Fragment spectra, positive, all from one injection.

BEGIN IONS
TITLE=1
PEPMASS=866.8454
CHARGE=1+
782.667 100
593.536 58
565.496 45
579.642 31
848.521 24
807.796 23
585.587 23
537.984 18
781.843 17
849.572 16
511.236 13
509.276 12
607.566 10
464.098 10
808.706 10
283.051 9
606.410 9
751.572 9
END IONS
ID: Tentative composition C55H112NO5+. This scan alone may not settle the call. Much of the strong signal is not assigned to this ion. RT = 4555 s

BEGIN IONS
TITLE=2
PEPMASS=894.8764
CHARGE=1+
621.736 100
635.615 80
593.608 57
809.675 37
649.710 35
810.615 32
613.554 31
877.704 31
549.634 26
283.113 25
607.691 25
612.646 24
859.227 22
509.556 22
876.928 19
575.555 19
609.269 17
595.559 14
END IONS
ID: Tentative composition C57H116NO5+. This scan alone may not settle the call. RT = 4559 s

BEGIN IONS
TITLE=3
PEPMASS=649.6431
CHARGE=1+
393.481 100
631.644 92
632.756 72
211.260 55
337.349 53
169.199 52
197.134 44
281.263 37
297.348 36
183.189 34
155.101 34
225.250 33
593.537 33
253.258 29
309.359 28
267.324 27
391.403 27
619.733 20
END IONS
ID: Tentative composition C43H85O3+. This scan alone may not settle the call. RT = 4565 s

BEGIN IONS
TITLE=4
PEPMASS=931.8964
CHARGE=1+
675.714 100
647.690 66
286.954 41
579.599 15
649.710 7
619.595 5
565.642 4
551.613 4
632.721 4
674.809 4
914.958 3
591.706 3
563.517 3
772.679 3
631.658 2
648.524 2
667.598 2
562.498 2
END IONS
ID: Tentative composition C61H119O5+. This scan alone may not settle the call. Much of the strong signal is not assigned to this ion. RT = 4567 s

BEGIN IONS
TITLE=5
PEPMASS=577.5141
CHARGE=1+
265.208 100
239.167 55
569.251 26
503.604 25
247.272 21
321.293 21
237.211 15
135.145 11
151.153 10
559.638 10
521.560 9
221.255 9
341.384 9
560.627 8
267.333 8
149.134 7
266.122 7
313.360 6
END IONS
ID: Composition C37H69O4+; not identified further. This scan alone may not settle the call. RT = 4573 s

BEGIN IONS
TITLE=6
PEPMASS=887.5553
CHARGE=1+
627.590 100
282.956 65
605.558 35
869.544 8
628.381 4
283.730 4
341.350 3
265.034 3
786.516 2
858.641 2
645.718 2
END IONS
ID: C45H85NaO13P+; most likely C45H85O13P as [M+Na]+. No structure assigned. This scan alone may not settle the call. Estimated probability 0.92. RT = 4574 s.
Peak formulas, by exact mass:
- 869.544 = C45H83NaO12P+ (loss of H2O)

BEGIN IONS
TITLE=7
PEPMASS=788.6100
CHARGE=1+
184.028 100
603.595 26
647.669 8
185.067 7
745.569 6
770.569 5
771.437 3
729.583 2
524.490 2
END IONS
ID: Tentative composition C44H87NO8P+. Class: Glycerophospholipids. This scan alone may not settle the call. Estimated probability 0.72. RT = 4601 s.
Peak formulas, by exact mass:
- 184.028 = C8H9O3P+•
- 745.569 = C42H82O8P+ (loss of C2H5N)

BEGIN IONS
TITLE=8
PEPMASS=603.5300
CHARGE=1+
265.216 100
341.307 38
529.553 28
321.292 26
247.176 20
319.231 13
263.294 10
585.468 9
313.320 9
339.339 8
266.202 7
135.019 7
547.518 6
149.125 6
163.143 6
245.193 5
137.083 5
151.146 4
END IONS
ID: Tentative composition C39H71O4+. RT = 4602 s

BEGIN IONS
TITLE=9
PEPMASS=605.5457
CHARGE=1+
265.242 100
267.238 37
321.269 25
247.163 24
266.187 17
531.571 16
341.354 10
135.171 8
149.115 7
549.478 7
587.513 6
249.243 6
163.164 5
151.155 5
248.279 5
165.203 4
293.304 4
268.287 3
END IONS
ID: Tentative composition C39H73O4+. This scan alone may not settle the call. RT = 4606 s

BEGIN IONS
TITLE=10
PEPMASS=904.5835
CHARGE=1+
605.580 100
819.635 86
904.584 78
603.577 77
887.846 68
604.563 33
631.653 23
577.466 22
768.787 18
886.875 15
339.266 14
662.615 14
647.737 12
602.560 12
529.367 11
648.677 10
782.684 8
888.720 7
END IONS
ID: Tentative composition C47H87NO13P+. Estimated probability 0.74. RT = 4608 s.
Peak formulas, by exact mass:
- 339.266 = C24H35O+
- 529.367 = C29H53O8+
- 577.466 = C35H63NO5+•
- 602.560 = C36H77NO3P+
- 603.577 = C37H80O3P+
- 604.563 = C39H74NO3+
- 605.580 = C40H77O3+
- 904.584 = C47H87NO13P+ (precursor)

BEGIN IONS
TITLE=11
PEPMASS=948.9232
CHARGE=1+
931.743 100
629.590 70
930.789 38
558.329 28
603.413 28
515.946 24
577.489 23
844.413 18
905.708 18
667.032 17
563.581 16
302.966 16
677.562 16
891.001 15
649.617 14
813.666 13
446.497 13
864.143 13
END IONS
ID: Tentative composition C61H122NO5+. This scan alone may not settle the call. Much of the strong signal is not assigned to this ion. RT = 4609 s

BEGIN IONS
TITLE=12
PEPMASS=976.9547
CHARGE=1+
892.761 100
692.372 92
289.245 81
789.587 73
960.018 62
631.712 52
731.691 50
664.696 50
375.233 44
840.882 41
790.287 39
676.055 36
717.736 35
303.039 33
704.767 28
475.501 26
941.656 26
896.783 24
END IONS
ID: Tentative composition C63H126NO5+. This scan alone may not settle the call. Much of the strong signal is not assigned to this ion. RT = 4615 s

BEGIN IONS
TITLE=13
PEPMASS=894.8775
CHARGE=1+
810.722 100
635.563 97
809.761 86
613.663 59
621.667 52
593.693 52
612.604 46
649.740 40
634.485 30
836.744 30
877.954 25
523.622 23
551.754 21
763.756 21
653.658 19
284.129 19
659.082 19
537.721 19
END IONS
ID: Tentative composition C57H116NO5+. This scan alone may not settle the call. RT = 4617 s

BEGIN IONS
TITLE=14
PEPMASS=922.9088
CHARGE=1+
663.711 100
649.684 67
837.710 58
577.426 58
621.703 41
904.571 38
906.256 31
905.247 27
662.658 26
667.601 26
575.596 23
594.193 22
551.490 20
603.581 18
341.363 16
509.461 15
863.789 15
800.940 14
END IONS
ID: Tentative composition C59H120NO5+. This scan alone may not settle the call. RT = 4623 s

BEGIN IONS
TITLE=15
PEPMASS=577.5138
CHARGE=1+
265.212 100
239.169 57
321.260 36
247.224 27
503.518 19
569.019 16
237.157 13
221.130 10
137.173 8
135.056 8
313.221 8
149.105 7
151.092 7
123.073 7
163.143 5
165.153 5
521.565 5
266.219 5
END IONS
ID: Composition C37H69O4+; not identified further. This scan alone may not settle the call. RT = 4637 s

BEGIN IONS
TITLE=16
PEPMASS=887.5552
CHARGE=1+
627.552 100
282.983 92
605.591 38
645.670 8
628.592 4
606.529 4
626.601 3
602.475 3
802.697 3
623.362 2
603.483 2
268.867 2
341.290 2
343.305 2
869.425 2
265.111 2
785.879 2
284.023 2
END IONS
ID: Tentatively the lipid PI 36:1 (C45H85O13P, [M+Na]+). This scan alone may not settle the call. Estimated probability 0.69. RT = 4642 s.
Peak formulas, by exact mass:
- 627.552 = C38H75O6+

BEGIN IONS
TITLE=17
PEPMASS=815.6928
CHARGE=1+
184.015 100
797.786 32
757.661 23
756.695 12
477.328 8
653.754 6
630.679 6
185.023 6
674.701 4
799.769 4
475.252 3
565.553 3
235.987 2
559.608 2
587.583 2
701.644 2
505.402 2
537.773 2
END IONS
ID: Tentative composition C47H96N2O6P+. Estimated probability 0.80. RT = 4654 s.
Peak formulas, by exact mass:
- 184.015 = C7H7NO3P+
- 756.695 = C46H95NO4P+ (loss of CHNO2)

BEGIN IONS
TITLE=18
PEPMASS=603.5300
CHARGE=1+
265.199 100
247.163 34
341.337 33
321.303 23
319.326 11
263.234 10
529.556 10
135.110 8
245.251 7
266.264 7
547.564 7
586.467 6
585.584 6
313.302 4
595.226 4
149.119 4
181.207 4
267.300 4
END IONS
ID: Tentative composition C39H71O4+. RT = 4662 s

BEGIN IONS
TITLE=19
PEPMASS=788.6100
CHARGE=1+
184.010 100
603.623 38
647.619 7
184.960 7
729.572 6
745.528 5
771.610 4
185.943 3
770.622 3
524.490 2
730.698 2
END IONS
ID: Tentative composition C44H87NO8P+. This scan alone may not settle the call. RT = 4665 s

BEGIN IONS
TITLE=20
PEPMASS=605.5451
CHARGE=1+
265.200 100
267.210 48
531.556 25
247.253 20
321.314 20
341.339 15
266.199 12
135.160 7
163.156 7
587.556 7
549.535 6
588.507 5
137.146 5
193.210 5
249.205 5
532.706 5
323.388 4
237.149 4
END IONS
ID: Tentative composition C39H73O4+. RT = 4671 s

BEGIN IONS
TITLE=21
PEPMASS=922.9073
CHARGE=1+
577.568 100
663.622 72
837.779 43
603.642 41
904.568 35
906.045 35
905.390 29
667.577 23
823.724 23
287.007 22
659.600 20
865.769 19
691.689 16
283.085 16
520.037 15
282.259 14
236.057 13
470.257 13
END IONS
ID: Tentative composition C59H120NO5+. This scan alone may not settle the call. Much of the strong signal is not assigned to this ion. RT = 4683 s

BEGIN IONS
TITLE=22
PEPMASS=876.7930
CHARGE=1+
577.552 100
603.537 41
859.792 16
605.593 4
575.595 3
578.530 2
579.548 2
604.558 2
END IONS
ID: Tentative composition C55H106NO6+. Estimated probability 0.62. RT = 4688 s.
Peak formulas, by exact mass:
- 577.552 = C38H73O3+
- 859.792 = C55H105NO5+•

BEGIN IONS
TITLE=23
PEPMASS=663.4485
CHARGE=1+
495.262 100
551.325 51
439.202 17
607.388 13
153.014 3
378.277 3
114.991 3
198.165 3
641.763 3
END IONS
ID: Likely Tris(2,4-di-tert-butylphenyl)phosphate, CC(C)(C)c1ccc(OP(=O)(Oc2ccc(C(C)(C)C)cc2C(C)(C)C)Oc2ccc(C(C)(C)C)cc2C(C)(C)C)c(C(C)(C)C)c1 or a close isomer (C42H63O4P, [M+H]+). Class: Organic phosphoric acids and derivatives. Estimated probability 0.75. RT = 4691 s.
Structure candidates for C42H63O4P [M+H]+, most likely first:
- Tris(2,4-di-tert-butylphenyl)phosphate, CC(C)(C)c1ccc(OP(=O)(Oc2ccc(C(C)(C)C)cc2C(C)(C)C)Oc2ccc(C(C)(C)C)cc2C(C)(C)C)c(C(C)(C)C)c1, p=0.43
- tris(3,5-ditert-butylphenyl) phosphate, CC(C)(C)c1cc(OP(=O)(Oc2cc(C(C)(C)C)cc(C(C)(C)C)c2)Oc2cc(C(C)(C)C)cc(C(C)(C)C)c2)cc(C(C)(C)C)c1, p=0.04
- not listed, p=0.53
Peak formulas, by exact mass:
- 495.262 = C30H40O4P+
- 551.325 = C34H48O4P+
- 607.388 = C38H56O4P+ (loss of C4H8)

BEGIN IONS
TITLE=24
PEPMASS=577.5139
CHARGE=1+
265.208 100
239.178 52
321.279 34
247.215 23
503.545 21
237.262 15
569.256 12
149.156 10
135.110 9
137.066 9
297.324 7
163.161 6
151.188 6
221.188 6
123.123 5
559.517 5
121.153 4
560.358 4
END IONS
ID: Composition C37H69O4+; not identified further. This scan alone may not settle the call. RT = 4702 s

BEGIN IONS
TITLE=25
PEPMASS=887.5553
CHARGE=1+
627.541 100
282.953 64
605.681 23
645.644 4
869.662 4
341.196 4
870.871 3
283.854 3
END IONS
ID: Tentatively the lipid PI 38:4 (C47H83O13P, [M+H]+). This scan alone may not settle the call. Estimated probability 0.60. RT = 4703 s.
Peak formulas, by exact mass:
- 627.541 = C38H76O4P+

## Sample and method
Species: Homo sapiens
MS platform: LTQ Orbitrap Velos
Preparation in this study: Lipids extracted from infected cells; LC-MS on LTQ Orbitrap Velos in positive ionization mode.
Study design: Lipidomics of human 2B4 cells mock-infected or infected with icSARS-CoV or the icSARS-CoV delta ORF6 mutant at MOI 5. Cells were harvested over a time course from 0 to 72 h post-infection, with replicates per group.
Time: 72 h post-infection
Method: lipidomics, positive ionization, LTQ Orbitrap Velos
Treatment: icSARS-CoV delta ORF6 mutant infection
Dose: MOI 5
Material: cells
Strain: 2B4
Study: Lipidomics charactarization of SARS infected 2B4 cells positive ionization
